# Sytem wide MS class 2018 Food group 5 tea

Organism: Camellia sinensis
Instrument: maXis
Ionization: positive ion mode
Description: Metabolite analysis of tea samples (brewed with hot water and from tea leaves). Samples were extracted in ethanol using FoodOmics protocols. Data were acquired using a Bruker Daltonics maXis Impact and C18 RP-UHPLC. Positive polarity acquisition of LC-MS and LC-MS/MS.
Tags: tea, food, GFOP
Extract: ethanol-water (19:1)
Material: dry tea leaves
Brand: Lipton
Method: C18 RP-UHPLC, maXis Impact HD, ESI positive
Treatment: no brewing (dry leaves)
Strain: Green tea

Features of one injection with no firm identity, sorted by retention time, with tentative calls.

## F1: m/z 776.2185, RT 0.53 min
120.0808 50 C8H10N+
127.0384 77 C6H7O3+
139.0386 74 C7H7O3+
151.0385 17 C8H7O3+
166.0856 70 C9H12NO2+
167.0909 10
179.0323 41 C9H7O4+
181.0491 9 C9H9O4+
203.0316 9
263.0545 46 C13H11O6+
275.0541 73 C14H11O6+
276.0589 14
277.0686 8 C14H13O6+
287.0544 100 C15H11O6+
288.0598 12
299.0543 26 C16H11O6+
305.0646 64 C15H13O7+
306.0667 12
307.0804 39 C15H15O7+
308.0848 9
317.0650 59 C16H13O7+
318.0666 10
425.0862 68 C22H17O9+
426.0874 20
443.0968 76 C22H19O10+
444.0998 19
611.1398 21
612.1409 8
-> Tentative composition C39H38NO16+.

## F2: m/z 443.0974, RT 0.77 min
139.0379 100 C7H7O3+
140.0408 16
151.0399 13
163.0408 12
167.0338 6 C8H7O4+
177.0551 9 C10H9O3+
179.0323 25 C9H7O4+
191.0359 21
192.0398 6
203.0318 12
213.0535 15 C13H9O3+
217.0477 8 C12H9O4+
229.0473 9
233.0421 18
245.0439 17 C13H9O5+ loss of C9H10O5
251.0597 5
257.0441 31 C14H9O5+ loss of C8H10O5
258.0394 8
263.0539 15 C13H11O6+ loss of C9H8O4
271.0620 14
275.0558 15 C14H11O6+ loss of C8H8O4
287.0544 49 C15H11O6+ loss of C7H8O4
288.0567 18
299.0566 37
300.0572 9
-> Likely formula C22H18O10 ([M+H]+, ion C22H19O10+). Likely class: Flavonoids.
Candidates for C22H18O10 [M+H]+, with the chance of each: O=C(c1cc(O)c(O)c(O)c1)C1(c2cc(O)cc(O)c2)Oc2cc(O)cc(O)c2CC1O 4% | O=C(O)c1ccc(O)c(O)c1C1Cc2c(O)cc(O)cc2OC1c1cc(O)c(O)c(O)c1 3% | O=C1C=C2OC(C(=O)c3cc(O)c(O)c(O)c3)(c3cc(O)c(O)c(O)c3)CCC2=C(O)C1 3% | not listed 90%

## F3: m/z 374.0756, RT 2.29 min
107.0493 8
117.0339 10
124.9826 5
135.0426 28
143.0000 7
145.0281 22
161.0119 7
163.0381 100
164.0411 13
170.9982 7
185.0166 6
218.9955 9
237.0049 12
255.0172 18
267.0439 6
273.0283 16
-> Low-mass fragments fit 107.0493 C7H7O+.

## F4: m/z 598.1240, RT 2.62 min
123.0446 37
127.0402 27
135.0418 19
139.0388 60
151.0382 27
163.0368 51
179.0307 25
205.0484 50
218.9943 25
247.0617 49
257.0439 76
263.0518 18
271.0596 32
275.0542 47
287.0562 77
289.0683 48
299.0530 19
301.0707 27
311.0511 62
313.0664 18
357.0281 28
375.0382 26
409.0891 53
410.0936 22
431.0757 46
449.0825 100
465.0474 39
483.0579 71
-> Low-mass fragments fit 139.0388 C7H7O3+, 123.0446 C7H7O2+.

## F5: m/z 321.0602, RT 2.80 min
111.0451 11
121.0285 14 C7H5O2+
131.0473 5
139.0390 70 C7H7O3+ loss of C8H6O5
145.0631 5
149.0227 91 C8H5O3+ loss of C7H8O5
150.0305 21 C8H6O3+•
151.0367 5
153.0178 100 C7H5O4+ loss of C8H8O4
154.0212 12
167.0323 20 C8H7O4+ loss of C7H6O4
173.0609 8
183.0429 14 C12H7O2+ loss of C3H6O6
191.0300 8
195.0278 11 C9H7O5+ loss of C6H6O3
195.0866 8
201.0538 14 C12H9O3+ loss of C3H4O5
219.0272 13 C11H7O5+ loss of C4H6O3
229.0487 52 C13H9O4+ loss of C2H4O4
230.0540 5
247.0589 80 C13H11O5+ loss of C2H2O3
248.0619 10
257.0409 15
274.0444 8
275.0566 21
303.0494 11 C15H11O7+ loss of H2O
-> [M+H]+ of C15H12O8; best candidate, uncertain: Dihydromyricetin, O=C1c2c(O)cc(O)cc2OC(c2cc(O)c(O)c(O)c2)C1O. Likely class: Flavonoids.
Candidates for C15H12O8 [M+H]+, with the chance of each: Dihydromyricetin, O=C1c2c(O)cc(O)cc2OC(c2cc(O)c(O)c(O)c2)C1O 65% | O=C1C(O)c2c(O)cc(O)cc2OC1c1ccc(O)c(O)c1O 15% | O=C1c2c(O)cc(O)cc2OC(c2cc(O)c(O)cc2O)C1O 5% | O=C1c2c(O)cc(O)cc2OC(c2c(O)cc(O)cc2O)C1O 5% | not listed 10%

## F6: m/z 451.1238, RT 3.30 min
121.0276 100 C7H5O2+
122.0336 8
123.0417 4
139.0389 15 C7H7O3+
147.0414 6
151.0389 9 C8H7O3+
153.0172 21 C7H5O4+
163.0382 34 C9H7O3+
165.0183 23 C8H5O4+
177.0182 10 C9H5O4+
191.0325 8 C10H7O4+
193.0496 7 C10H9O4+
195.0282 72 C9H7O5+
196.0301 5
205.0503 18
217.0470 6
219.0292 36 C11H7O5+
220.0357 5
231.0295 17
235.0585 4 C12H11O5+
249.0397 19 C12H9O6+
261.0393 26 C13H9O6+ loss of C8H14O5
279.0493 20 C13H11O7+ loss of C8H12O4
283.0597 6 C16H11O5+ loss of C5H12O6
297.0602 12 C13H13O8+ loss of C8H10O3
313.0711 17 C17H13O6+ loss of C4H10O5
-> [M+H]+ of C21H22O11; best candidate, uncertain: 6C-glucosyl-2-hydroxynaringenin, O=C(CC(=O)c1c(O)cc(O)c(C2OC(CO)C(O)C(O)C2O)c1O)c1ccc(O)cc1.
Candidates for C21H22O11 [M+H]+, with the chance of each: 6C-glucosyl-2-hydroxynaringenin, O=C(CC(=O)c1c(O)cc(O)c(C2OC(CO)C(O)C(O)C2O)c1O)c1ccc(O)cc1 55% | O=C1CC(O)(c2ccc(O)cc2)Oc2c1c(O)cc(O)c2C1OC(CO)C(O)C(O)C1O 5% | not listed 40%

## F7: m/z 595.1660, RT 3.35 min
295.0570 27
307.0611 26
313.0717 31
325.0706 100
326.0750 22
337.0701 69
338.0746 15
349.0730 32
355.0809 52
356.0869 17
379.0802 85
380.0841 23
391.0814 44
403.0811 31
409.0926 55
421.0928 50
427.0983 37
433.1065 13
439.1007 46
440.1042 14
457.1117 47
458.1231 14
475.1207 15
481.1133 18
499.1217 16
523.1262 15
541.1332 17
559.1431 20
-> Composition C27H31O15+; not identified further.

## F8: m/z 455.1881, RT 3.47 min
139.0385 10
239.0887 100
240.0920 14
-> Reads as metal adduct ion.

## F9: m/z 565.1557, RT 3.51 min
295.0598 31 C17H11O5+
307.0599 24 C18H11O5+
325.0707 59 C18H13O6+
337.0712 47 C19H13O6+
349.0709 40
355.0819 25 C19H15O7+
361.0705 17
379.0812 100
380.0848 24
391.0815 67
392.0848 17
397.0915 23 C21H17O8+ loss of C5H12O6
403.0808 17 C23H15O7+ loss of C3H14O7
409.0917 91
410.0954 25
421.0908 20 C23H17O8+ loss of C3H12O6
427.1027 56 C22H19O9+ loss of C4H10O5
428.1074 15
433.0911 22 C24H17O8+ loss of C2H12O6
439.1017 15 C23H19O9+ loss of C3H10O5
445.0979 20 C18H21O13+ loss of C8H8O
469.1137 16 C24H21O10+ loss of C2H8O4
475.1044 16 C19H23O14+ loss of C7H6
481.1122 20 C25H21O10+ loss of CH8O4
493.1138 21 C26H21O10+ loss of H8O4
499.1239 16 C25H23O11+ loss of CH6O3
511.1237 36 C26H23O11+ loss of 3 H2O
529.1347 25 C26H25O12+ loss of 2 H2O
-> Composition C26H29O14+; not identified further. Likely class: Flavonoids.

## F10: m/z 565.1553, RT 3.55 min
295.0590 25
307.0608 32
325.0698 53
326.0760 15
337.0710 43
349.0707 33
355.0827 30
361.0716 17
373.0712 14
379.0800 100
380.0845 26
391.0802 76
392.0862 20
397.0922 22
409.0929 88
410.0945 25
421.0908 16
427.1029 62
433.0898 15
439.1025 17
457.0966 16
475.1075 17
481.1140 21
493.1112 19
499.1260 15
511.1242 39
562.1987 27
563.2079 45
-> Composition C26H29O14+; not identified further.

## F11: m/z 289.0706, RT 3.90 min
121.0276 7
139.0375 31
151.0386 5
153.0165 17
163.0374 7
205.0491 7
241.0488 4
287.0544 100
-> Likely formula C15H12O6 ([M+H]+, ion C15H13O6+).

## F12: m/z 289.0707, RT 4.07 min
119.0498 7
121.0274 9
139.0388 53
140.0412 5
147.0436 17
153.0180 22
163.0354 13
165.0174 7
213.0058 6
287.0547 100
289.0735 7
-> Likely formula C15H12O6 ([M+H]+, ion C15H13O6+).

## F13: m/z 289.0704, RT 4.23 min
123.0435 14 C7H7O2+ loss of C8H6O4
123.1170 10
139.0386 100 C7H7O3+ loss of C8H6O3
145.0262 6
151.0370 20
159.0407 9
163.0392 36 C9H7O3+ loss of C6H6O3
164.0441 7
179.0643 4
205.0470 13
237.0054 5
287.0547 16
289.0696 13 C15H13O6+ precursor
-> Likely formula C15H12O6 ([M+H]+, ion C15H13O6+). This scan alone may not settle the call.
Candidates, with the chance of each: Epigallocatechin, Oc1cc(O)c2c(c1)OC(c1cc(O)c(O)c(O)c1)C(O)C2 as [M+H-H2O]+ 10% | 4-(5,7-dihydroxy-2H-chromen-3-yl)benzene-1,2,3-triol, Oc1cc(O)c2c(c1)OCC(c1ccc(O)c(O)c1O)=C2 as [M+H]+ 7% | 2-(3,4-dihydroxyphenyl)-2H-chromene-3,5,7-triol, OC1=Cc2c(O)cc(O)cc2OC1c1ccc(O)c(O)c1 as [M+H]+ 6% | Oc1cc(O)c2c(c1)OC(c1cc(O)c(O)c(O)c1)=CC2 as [M+H]+ (in silico) 3% | not listed 74%

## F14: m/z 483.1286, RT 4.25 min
139.0380 100 C7H7O3+
140.0424 8
145.0293 7
147.0427 33 C9H7O2+
151.0388 6 C8H7O3+
163.0384 43 C9H7O3+
164.0401 6
177.0539 15 C10H9O3+
289.0691 10 C15H13O6+ loss of C10H10O4
-> [M+H]+ of C25H22O10; a weak lead is Epigallocatechin-3-O-ferulate, COc1cc(C=CC(=O)OC2Cc3c(O)cc(O)cc3OC2c2cc(O)c(O)c(O)c2)ccc1O or something close to it. Likely class: Flavonoids.
Candidates for C25H22O10 [M+H]+, with the chance of each: Epigallocatechin-3-O-ferulate, COc1cc(C=CC(=O)OC2Cc3c(O)cc(O)cc3OC2c2cc(O)c(O)c(O)c2)ccc1O 36% | not listed 64%

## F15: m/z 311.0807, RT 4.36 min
92.0495 11 C6H6N+ (piece *c1ccc(N)cc1)
108.0442 40 C6H6NO+
141.0527 6
154.0610 11 C6H8N3O2+ (piece *Nc1cc(OC)nc(OC)n1)
155.0681 7
156.0108 33 C6H6NO2S+ (piece *S(=O)(=O)c1ccc(N)cc1)
156.0764 100 C6H10N3O2+ (piece *Nc1cc(OC)nc(OC)n1)
157.0792 6
173.0584 9
218.0221 8 C6H8N3O4S+ (piece *S(=O)(=O)Nc1cc(OC)nc(OC)n1)
230.0791 4
245.1030 10 C12H13N4O2+ loss of H2O2S
311.0809 14 C12H15N4O4S+ precursor
-> [M+H]+ of C12H14N4O4S, probably Sulfadimethoxine, COc1cc(NS(=O)(=O)c2ccc(N)cc2)nc(OC)n1.
Candidates for C12H14N4O4S [M+H]+, with the chance of each: Sulfadimethoxine, COc1cc(NS(=O)(=O)c2ccc(N)cc2)nc(OC)n1 79% | sulphamoprine, COc1cc(OC)nc(NS(=O)(=O)c2ccc(N)cc2)n1 9% | Sulfadoxine, COc1ncnc(NS(=O)(=O)c2ccc(N)cc2)c1OC 5% | not listed 7%

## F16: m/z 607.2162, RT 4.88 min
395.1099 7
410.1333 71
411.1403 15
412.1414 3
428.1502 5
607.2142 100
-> Likely formula C31H36O11 ([M+Na]+, ion C31H36NaO11+). Likely class: Furanoid lignans.
Candidates for C31H36O11 [M+Na]+, with the chance of each: buddlenol B, COc1cc(C(O)C(CO)Oc2c(OC)cc(C3Oc4c(OC)cc(C=CCO)cc4C3CO)cc2OC)ccc1O 25% | Hedyotol C, COc1cc(C(O)C(CO)Oc2c(OC)cc(C3OCC4C(c5ccc(O)c(OC)c5)OCC34)cc2OC)ccc1O 23% | not listed 52%

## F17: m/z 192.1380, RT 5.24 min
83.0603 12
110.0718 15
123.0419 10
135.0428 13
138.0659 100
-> Tentative composition C12H18NO+. Much of the strong signal is not assigned to this ion.

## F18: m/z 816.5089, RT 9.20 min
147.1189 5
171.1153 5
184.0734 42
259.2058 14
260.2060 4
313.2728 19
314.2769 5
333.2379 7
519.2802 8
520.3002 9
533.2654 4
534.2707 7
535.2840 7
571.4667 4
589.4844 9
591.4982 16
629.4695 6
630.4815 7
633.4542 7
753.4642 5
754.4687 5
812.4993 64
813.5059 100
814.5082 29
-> Tentative composition C44H76NNaO9P+. Another ion of the same compound would help confirm this. Much of the strong signal is not assigned to this ion.

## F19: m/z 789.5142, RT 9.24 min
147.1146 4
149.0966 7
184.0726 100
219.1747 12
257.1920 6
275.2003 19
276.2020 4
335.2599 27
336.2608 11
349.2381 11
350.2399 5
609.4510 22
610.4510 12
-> Neutral losses: C6H12O6 to 609.4510. Low-mass fragments fit 149.0966 C10H13O+.
